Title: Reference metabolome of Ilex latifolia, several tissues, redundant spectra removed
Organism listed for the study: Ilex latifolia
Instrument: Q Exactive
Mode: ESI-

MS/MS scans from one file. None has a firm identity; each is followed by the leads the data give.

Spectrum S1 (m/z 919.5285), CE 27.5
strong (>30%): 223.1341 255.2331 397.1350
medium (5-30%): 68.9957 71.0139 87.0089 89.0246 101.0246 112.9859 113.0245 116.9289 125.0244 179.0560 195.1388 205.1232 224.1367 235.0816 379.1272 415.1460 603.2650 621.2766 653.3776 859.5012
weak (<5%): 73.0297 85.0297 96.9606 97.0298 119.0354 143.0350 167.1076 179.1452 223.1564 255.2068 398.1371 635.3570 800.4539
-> Small ions: 125.0244 C6H5O3-, 113.0245 C5H5O3-, 101.0246 C4H5O3-, 89.0246 C3H5O3-, 87.0089 C3H3O3-, 71.0139 C3H3O2-. Commonly read as 89.0246 (lactate), though other structures fit.

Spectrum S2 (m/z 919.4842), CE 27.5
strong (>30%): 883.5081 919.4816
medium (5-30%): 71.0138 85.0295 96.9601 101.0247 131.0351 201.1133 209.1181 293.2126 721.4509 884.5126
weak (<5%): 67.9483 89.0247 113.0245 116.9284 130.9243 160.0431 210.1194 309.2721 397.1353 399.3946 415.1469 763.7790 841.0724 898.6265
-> Mass differences fit HCl to 883.5081. Small ions: 131.0351 C5H7O4-, 113.0245 C5H5O3-, 101.0247 C4H5O3-, 89.0247 C3H5O3-, 85.0295 C4H5O2-, 71.0138 C3H3O2-.

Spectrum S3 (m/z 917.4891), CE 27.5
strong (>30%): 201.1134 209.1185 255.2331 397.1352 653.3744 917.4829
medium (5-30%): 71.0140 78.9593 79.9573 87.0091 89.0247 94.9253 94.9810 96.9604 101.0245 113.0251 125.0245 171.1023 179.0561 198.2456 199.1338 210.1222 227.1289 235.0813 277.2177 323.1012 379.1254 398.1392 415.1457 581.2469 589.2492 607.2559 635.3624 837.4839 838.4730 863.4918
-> Small ions: 125.0245 C6H5O3-, 113.0251 C5H5O3-, 101.0245 C4H5O3-, 89.0247 C3H5O3-, 87.0091 C3H3O3-, 71.0140 C3H3O2-. Commonly read as 89.0247 (lactate), though other structures fit.

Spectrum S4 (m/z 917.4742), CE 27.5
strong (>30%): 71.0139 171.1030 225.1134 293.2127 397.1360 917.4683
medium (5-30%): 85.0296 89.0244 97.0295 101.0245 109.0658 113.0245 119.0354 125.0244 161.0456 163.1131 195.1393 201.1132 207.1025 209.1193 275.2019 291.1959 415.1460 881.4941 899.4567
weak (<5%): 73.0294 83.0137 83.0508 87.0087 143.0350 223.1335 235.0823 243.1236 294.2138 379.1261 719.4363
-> Small ions: 171.1030 C9H15O3-, 163.1131 C11H15O-, 161.0456 C6H9O5-, 125.0244 C6H5O3-, 119.0354 C4H7O4-, 113.0245 C5H5O3-, 109.0658 C7H9O-, 101.0245 C4H5O3-, 97.0295 C5H5O2-, 89.0244 C3H5O3-, 85.0296 C4H5O2-, 71.0139 C3H3O2-. Commonly read as 89.0244 (lactate), though other structures fit.

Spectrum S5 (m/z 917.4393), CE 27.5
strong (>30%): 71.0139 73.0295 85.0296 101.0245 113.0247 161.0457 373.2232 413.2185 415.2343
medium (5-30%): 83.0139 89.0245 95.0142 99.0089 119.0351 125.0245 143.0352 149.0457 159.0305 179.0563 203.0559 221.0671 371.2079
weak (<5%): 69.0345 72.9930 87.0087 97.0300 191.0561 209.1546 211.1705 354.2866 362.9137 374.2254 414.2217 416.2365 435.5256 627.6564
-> Ion formula probably C44H69O20-.
Assigned peaks: 71.0139: C3H3O2-; 73.0295: C3H5O2-; 83.0139: C4H3O2-; 85.0296: C4H5O2-; 87.0087: C3H3O3-; 89.0245: C3H5O3-; 95.0142: C5H3O2-; 99.0089: C4H3O3-; 101.0245: C4H5O3-; 113.0247: C5H5O3-; 119.0351: C4H7O4-; 125.0245: C6H5O3-; 143.0352: C6H7O4-; 149.0457: C5H9O5-; 159.0305: C6H7O5-; 161.0457: C6H9O5-; 179.0563: C6H11O6-; 203.0559: C8H11O6-; 209.1546: C13H21O2-; 221.0671: C8H13O7-; 371.2079: C19H31O7-; 373.2232: C19H33O7-; 413.2185: C21H33O8-; 415.2343: C21H35O8-

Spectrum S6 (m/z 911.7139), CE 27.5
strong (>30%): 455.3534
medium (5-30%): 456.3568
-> Ion formula probably C60H95O6-.
Assigned peaks: 455.3534: C30H47O3-

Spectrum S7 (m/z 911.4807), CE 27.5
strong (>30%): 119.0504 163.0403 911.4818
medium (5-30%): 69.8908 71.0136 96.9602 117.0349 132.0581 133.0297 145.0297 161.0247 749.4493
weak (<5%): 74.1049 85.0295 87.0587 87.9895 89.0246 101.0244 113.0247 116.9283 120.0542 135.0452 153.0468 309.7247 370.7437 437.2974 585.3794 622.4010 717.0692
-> Ion formula probably C50H71O15-.
Assigned peaks: 71.0136: C3H3O2-; 85.0295: C4H5O2-; 101.0244: C4H5O3-; 117.0349: C8H5O-; 119.0504: C8H7O-; 133.0297: C8H5O2-; 145.0297: C9H5O2-; 161.0247: C9H5O3-; 163.0403: C9H7O3-; 749.4493: C41H65O12-; 911.4818: C50H71O15- (precursor)

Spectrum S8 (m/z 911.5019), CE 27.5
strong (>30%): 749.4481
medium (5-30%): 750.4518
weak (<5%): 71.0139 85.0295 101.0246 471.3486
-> Tentatively CC1OC(OC2C(OC3CCC4(C)C(CCC5(C)C4CC=C4C6CC(C)(C)CCC6(C(=O)OC6OC(CO)C(O)C(O)C6O)CCC45C)C3(C)CO)OCC(O)C2O)C(O)C(O)C1O or a related isomer (C47H76O17, [M-H]-).
Assigned peaks: 749.4481: C41H65O12-
Structure candidates for C47H76O17 [M-H]-, most likely first: 0.32 CC1OC(OC2C(OC3CCC4(C)C(CCC5(C)C4CC=C4C6CC(C)(C)CCC6(C(=O)OC6OC(CO)C(O)C(O)C6O)CCC45C)C3(C)CO)OCC(O)C2O)C(O)C(O)C1O; 0.03 CC1OC(OC2CCC3(C)C(CCC4(C)C3CC=C3C5CC(C)(C)CCC5(C(=O)OC5OC(CO)C(O)C(O)C5O)CCC34C)C2(C)CO)C(O)C(OC2OCC(O)C(O)C2O)C1O; 0.65 not listed

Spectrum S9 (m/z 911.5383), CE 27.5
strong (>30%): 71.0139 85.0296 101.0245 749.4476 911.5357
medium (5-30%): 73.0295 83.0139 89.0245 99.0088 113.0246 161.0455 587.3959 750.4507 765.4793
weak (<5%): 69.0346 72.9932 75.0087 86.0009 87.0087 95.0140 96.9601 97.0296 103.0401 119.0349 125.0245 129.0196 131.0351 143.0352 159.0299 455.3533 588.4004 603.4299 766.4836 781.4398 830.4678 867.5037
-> Ion C48H79O16-, likely [M-H]- of C48H80O16; structure open.
Assigned peaks: 71.0139: C3H3O2-; 72.9932: C2HO3-; 73.0295: C3H5O2-; 83.0139: C4H3O2-; 85.0296: C4H5O2-; 87.0087: C3H3O3-; 89.0245: C3H5O3-; 95.0140: C5H3O2-; 97.0296: C5H5O2-; 99.0088: C4H3O3-; 101.0245: C4H5O3-; 113.0246: C5H5O3-; 129.0196: C5H5O4-; 131.0351: C5H7O4-; 143.0352: C6H7O4-; 159.0299: C6H7O5-; 161.0455: C6H9O5-; 455.3533: C30H47O3-; 587.3959: C35H55O7-; 749.4476: C41H65O12-; 765.4793: C42H69O12-; 911.5357: C48H79O16- (precursor)

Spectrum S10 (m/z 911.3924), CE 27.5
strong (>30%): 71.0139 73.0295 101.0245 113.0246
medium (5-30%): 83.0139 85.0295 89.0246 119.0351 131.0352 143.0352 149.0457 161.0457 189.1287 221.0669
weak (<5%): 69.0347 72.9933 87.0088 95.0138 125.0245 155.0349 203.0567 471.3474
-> Ion formula probably C44H63O20-.
Assigned peaks: 71.0139: C3H3O2-; 73.0295: C3H5O2-; 83.0139: C4H3O2-; 85.0295: C4H5O2-; 89.0246: C3H5O3-; 101.0245: C4H5O3-; 113.0246: C5H5O3-; 119.0351: C4H7O4-; 125.0245: C6H5O3-; 131.0352: C5H7O4-; 143.0352: C6H7O4-; 149.0457: C5H9O5-; 161.0457: C6H9O5-; 189.1287: C13H17O-; 203.0567: C8H11O6-; 221.0669: C8H13O7-
Structure candidates for C22H32O10 [2M-H]-, most likely first: 0.18 CC1=CC(=O)CC(C)(C)C1C=CC(C)OC1OC(COC(=O)CC(=O)O)C(O)C(O)C1O (in silico); 0.82 not listed

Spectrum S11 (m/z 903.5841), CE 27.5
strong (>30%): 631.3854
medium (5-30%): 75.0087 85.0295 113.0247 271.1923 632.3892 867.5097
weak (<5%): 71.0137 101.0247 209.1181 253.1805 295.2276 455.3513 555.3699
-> Small ions: 113.0247 C5H5O3-, 85.0295 C4H5O2-, 75.0087 C2H3O3-.

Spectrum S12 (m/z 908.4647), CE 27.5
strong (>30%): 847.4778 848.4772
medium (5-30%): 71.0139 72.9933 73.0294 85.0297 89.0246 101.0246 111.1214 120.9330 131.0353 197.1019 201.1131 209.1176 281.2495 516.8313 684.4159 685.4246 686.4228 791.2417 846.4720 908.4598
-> Small ions: 131.0353 C5H7O4-, 101.0246 C4H5O3-, 89.0246 C3H5O3-, 85.0297 C4H5O2-, 73.0294 C3H5O2-, 72.9933 C2HO3-, 71.0139 C3H3O2-.

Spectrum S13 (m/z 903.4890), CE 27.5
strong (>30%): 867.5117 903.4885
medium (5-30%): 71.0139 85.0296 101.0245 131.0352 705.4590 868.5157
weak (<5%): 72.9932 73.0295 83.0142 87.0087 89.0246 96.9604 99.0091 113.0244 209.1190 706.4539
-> Small ions: 131.0352 C5H7O4-, 113.0244 C5H5O3-, 101.0245 C4H5O3-, 89.0246 C3H5O3-, 85.0296 C4H5O2-, 73.0295 C3H5O2-, 71.0139 C3H3O2-.

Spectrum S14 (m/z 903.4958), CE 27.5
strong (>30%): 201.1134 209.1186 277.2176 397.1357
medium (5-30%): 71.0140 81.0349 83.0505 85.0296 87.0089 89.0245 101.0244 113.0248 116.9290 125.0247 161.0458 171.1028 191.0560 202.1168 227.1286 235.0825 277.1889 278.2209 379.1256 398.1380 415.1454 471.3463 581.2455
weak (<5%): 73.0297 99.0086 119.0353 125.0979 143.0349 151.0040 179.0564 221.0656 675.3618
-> Ion formula probably C45H75O18-.
Assigned peaks: 71.0140: C3H3O2-; 73.0297: C3H5O2-; 81.0349: C5H5O-; 83.0505: C5H7O-; 85.0296: C4H5O2-; 87.0089: C3H3O3-; 89.0245: C3H5O3-; 101.0244: C4H5O3-; 113.0248: C5H5O3-; 119.0353: C4H7O4-; 125.0247: C6H5O3-; 143.0349: C6H7O4-; 161.0458: C6H9O5-; 171.1028: C9H15O3-; 179.0564: C6H11O6-; 191.0560: C7H11O6-; 201.1134: C10H17O4-; 209.1186: C12H17O3-; 227.1286: C12H19O4-; 235.0825: C9H15O7-; 277.2176: C18H29O2-; 379.1256: C15H23O11-; 397.1357: C15H25O12-; 415.1454: C15H27O13-; 581.2455: C25H41O15-; 675.3618: C33H55O14-

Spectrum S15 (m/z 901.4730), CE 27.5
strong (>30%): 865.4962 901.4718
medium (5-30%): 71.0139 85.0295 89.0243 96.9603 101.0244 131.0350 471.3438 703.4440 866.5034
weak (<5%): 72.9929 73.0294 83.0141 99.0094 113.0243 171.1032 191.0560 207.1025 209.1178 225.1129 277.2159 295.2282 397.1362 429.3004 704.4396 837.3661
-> Mass differences fit HCl to 865.4962. Small ions: 131.0350 C5H7O4-, 113.0243 C5H5O3-, 101.0244 C4H5O3-, 89.0243 C3H5O3-, 85.0295 C4H5O2-, 73.0294 C3H5O2-, 71.0139 C3H3O2-.

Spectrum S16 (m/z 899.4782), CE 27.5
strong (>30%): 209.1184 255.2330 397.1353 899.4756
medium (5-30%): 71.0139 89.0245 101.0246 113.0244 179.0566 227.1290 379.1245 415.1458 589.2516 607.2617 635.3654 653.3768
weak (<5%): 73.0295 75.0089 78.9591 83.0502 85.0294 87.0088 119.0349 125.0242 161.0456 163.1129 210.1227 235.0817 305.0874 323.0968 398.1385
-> Small ions: 113.0244 C5H5O3-, 101.0246 C4H5O3-, 89.0245 C3H5O3-, 71.0139 C3H3O2-.
